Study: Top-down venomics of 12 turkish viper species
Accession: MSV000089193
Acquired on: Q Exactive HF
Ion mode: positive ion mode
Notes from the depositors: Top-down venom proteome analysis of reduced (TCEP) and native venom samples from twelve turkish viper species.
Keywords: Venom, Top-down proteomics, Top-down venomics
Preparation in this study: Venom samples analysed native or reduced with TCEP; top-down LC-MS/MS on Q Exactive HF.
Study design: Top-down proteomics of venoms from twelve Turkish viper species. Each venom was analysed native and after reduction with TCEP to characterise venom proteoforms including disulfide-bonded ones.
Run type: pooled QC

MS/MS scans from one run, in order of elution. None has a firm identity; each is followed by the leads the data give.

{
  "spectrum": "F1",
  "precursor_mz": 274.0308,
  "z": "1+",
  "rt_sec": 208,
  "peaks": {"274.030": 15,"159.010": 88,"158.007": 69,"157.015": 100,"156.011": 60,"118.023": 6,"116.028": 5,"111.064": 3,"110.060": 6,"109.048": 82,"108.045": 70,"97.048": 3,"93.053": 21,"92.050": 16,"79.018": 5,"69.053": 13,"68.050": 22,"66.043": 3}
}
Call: Low-mass fragments fit 108.045 C6H6NO+, 68.050 C4H6N+. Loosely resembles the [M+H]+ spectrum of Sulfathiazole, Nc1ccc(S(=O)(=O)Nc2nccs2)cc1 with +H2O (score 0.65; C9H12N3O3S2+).

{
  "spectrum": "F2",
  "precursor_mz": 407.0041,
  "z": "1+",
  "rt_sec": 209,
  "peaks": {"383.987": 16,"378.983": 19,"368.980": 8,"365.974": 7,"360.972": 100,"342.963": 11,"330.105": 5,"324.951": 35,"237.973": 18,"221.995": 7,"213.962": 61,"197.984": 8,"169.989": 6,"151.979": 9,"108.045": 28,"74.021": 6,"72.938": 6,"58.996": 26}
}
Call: Reads as inorganic or metal-containing ion. (p = 0.80)

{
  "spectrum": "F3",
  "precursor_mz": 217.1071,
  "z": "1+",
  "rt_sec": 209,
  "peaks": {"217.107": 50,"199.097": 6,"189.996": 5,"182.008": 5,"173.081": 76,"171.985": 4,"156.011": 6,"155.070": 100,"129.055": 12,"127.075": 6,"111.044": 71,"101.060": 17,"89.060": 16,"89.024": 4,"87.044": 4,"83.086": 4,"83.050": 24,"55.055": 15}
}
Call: [M+H]+ of C10H16O5; best candidate, uncertain: Lactone G (AA-DEG), O=C1CCCCC(=O)OCCOCCO1. (p = 0.61).
Peak formulas, by exact mass: 55.055 = C4H7+ loss of C6H10O5; 83.050 = C5H7O+ loss of C5H10O4; 89.060 = C4H9O2+ loss of C6H8O3; 101.060 = C5H9O2+ loss of C5H8O3; 111.044 = C6H7O2+ loss of C4H10O3; 127.075 = C7H11O2+ loss of C3H6O3; 129.055 = C6H9O3+ loss of C4H8O2; 155.070 = C8H11O3+ loss of C2H6O2; 173.081 = C8H13O4+ loss of C2H4O; 199.097 = C10H15O4+ loss of H2O; 217.107 = precursor
Chance of each structure for C10H16O5 [M+H]+: 0.61 Lactone G (AA-DEG), O=C1CCCCC(=O)OCCOCCO1; 0.39 something else

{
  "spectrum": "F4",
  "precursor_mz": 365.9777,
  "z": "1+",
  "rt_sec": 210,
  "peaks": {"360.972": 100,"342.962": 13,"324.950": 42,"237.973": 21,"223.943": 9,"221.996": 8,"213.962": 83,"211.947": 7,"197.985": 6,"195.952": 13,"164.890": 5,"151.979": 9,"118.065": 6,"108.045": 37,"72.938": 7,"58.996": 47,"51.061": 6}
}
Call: Reads as inorganic or metal-containing ion. (p = 0.80)

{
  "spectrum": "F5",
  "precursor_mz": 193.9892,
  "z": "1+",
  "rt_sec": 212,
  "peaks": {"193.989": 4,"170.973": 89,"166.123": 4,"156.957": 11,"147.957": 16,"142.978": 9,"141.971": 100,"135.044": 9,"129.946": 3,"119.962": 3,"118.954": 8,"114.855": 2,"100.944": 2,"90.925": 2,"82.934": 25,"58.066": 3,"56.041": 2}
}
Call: Reads as inorganic or metal-containing ion. (p = 0.80)

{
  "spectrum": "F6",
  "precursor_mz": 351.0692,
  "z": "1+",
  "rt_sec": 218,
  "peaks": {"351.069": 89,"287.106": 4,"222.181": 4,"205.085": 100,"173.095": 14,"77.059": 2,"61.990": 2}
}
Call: Tentative formulas, best first: C14H16NaO9+ (67% of fragment height).

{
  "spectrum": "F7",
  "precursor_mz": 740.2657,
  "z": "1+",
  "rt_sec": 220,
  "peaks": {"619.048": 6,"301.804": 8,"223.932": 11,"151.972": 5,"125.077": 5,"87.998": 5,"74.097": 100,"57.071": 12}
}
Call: Low-mass fragments fit 74.097 C4H12N+, 57.071 C4H9+.

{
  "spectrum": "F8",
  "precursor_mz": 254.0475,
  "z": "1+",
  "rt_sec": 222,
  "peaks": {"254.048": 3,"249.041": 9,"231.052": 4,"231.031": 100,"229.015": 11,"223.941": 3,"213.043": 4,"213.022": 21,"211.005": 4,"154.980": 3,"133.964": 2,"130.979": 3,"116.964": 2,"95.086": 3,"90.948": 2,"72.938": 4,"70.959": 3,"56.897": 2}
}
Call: Probably not a sample metabolite as such: iron adduct ion, FeC10H16NO3+. (p = 0.74)

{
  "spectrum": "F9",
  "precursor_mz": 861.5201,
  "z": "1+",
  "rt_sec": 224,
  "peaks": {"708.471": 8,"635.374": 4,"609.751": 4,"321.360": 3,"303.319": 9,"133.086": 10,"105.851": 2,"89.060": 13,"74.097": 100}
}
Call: Low-mass fragments fit 89.060 C4H9O2+, 74.097 C4H12N+.

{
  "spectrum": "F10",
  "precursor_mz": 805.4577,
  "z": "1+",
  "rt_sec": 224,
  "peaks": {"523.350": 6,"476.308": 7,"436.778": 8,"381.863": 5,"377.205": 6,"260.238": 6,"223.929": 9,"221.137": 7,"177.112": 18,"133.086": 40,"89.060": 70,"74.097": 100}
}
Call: Low-mass fragments fit 133.086 C6H13O3+, 89.060 C4H9O2+, 74.097 C4H12N+. Often a marker: 133.086 (polyethylene glycol unit), 89.060 (polyethylene glycol unit); isomers are possible.

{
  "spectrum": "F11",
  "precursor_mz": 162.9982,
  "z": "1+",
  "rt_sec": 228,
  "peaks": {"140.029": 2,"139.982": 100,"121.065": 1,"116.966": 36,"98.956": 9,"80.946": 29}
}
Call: Reads as inorganic or metal-containing ion. (p = 0.80)

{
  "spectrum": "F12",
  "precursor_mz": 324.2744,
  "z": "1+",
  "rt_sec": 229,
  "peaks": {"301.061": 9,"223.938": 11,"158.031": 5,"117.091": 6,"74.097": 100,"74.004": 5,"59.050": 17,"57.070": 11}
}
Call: Best ion formula, uncertain: C16H38NO5+. (p = 0.66).
Peak formulas, by exact mass: 57.070 = C4H9+; 59.050 = C3H7O+; 117.091 = C6H13O2+

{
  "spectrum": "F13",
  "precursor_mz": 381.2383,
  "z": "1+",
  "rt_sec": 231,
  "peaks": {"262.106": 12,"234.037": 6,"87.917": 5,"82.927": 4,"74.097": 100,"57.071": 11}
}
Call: Low-mass fragments fit 74.097 C4H12N+, 57.071 C4H9+. Tentative formulas, best first: C20H33N2O5+ (57% of fragment height).

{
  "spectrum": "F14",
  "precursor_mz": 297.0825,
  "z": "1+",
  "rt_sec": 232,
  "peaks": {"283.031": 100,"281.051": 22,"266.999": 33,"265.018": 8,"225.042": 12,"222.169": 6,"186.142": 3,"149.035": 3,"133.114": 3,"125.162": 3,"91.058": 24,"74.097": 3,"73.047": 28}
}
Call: Probably not a sample metabolite as such: iron adduct ion, FeC10H25O4S+. (p = 0.68)

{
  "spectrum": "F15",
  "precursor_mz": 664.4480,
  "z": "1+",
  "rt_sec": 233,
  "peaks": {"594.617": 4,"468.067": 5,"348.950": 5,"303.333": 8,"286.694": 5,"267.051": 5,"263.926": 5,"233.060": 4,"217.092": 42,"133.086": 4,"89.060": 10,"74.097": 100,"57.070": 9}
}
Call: Low-mass fragments fit 89.060 C4H9O2+, 74.097 C4H12N+, 57.070 C4H9+.

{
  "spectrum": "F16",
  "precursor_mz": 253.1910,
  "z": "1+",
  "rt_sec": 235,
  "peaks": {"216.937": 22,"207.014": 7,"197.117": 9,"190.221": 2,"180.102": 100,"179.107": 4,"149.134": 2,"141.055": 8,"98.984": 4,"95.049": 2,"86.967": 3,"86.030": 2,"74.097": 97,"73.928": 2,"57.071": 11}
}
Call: Best ion formula, uncertain: C14H25N2O2+. (p = 0.66).
Peak formulas, by exact mass: 57.071 = C4H9+ loss of C10H16N2O2; 74.097 = C4H12N+ loss of C10H13NO2; 180.102 = C10H14NO2+ loss of C4H11N

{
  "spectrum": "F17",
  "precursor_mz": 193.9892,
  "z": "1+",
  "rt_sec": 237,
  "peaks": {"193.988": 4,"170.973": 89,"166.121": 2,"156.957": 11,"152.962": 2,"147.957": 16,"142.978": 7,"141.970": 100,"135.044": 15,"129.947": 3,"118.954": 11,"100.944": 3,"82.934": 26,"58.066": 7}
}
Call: Reads as inorganic or metal-containing ion. (p = 0.80)

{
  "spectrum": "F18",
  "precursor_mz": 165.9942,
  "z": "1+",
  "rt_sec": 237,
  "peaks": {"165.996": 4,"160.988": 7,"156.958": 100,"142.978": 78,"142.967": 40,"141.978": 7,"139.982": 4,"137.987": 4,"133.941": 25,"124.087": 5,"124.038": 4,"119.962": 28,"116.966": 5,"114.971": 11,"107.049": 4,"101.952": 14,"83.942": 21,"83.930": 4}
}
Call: Reads as inorganic or metal-containing ion. (p = 0.80)

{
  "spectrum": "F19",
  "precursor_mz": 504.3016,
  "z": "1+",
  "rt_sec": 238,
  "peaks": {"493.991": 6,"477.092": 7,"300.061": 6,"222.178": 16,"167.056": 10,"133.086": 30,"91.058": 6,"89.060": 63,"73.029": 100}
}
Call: Ion C21H46NO12+, likely [M+NH4]+ of C21H42O12; structure open. Likely class: Carboxylic acids and derivatives. (p = 0.90).
Peak formulas, by exact mass: 73.029 = C3H5O2+; 89.060 = C4H9O2+; 133.086 = C6H13O3+; 167.056 = C5H11O6+

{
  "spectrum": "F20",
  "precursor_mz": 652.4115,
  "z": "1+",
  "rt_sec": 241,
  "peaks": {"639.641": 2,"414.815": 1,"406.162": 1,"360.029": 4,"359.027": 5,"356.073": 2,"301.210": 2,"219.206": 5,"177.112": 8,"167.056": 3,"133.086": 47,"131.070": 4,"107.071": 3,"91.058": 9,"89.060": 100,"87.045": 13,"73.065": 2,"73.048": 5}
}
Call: Likely HO-PEG14-OH, OCCOCCOCCOCCOCCOCCOCCOCCOCCOCCOCCOCCOCCOCCO (C28H58O15, [M+NH4]+). Likely class: Organooxygen compounds. (p = 0.84).
Peak formulas, by exact mass: 87.045 = C4H7O2+; 89.060 = C4H9O2+ (*CCOCCO); 133.086 = C6H13O3+ (*CCOCCOCCO); 177.112 = C8H17O4+ (*CCOCCOCCOCCO)
Chance of each structure for C28H58O15 [M+NH4]+: 0.84 HO-PEG14-OH, OCCOCCOCCOCCOCCOCCOCCOCCOCCOCCOCCOCCOCCOCCO; 0.16 something else

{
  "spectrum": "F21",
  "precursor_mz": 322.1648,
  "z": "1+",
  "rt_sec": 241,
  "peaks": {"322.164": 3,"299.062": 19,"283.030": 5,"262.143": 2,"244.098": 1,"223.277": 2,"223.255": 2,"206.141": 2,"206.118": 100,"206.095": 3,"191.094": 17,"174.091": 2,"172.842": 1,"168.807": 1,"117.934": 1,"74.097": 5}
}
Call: Best ion formula, uncertain: C17H24NO5+. (p = 0.68).
Peak formulas, by exact mass: 74.097 = C4H12N+; 191.094 = C11H13NO2+•; 206.118 = C12H16NO2+ loss of C5H8O3; 322.164 = precursor

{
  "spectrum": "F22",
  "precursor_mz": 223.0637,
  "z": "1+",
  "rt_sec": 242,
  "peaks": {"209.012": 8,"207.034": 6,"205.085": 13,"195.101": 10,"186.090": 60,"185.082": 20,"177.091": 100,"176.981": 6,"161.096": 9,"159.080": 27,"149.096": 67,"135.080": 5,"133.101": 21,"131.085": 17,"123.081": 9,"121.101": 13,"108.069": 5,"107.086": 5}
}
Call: Low-mass fragments fit 131.085 C10H11+, 107.086 C8H11+.

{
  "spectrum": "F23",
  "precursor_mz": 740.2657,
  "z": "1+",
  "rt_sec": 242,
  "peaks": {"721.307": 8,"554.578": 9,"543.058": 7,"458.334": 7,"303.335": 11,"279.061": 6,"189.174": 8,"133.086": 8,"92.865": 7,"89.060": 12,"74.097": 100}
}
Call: Low-mass fragments fit 89.060 C4H9O2+, 74.097 C4H12N+.

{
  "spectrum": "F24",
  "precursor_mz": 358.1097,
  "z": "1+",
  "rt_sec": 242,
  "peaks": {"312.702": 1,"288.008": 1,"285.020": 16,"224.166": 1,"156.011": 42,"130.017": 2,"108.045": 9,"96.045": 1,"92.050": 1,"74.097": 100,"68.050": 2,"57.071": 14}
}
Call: Low-mass fragments fit 108.045 C6H6NO+, 74.097 C4H12N+, 57.071 C4H9+.

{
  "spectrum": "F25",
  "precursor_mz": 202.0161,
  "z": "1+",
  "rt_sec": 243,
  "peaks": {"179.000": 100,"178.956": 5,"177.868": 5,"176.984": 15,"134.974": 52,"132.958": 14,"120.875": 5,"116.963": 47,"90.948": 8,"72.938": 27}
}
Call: Reads as inorganic or metal-containing ion. (p = 0.80)
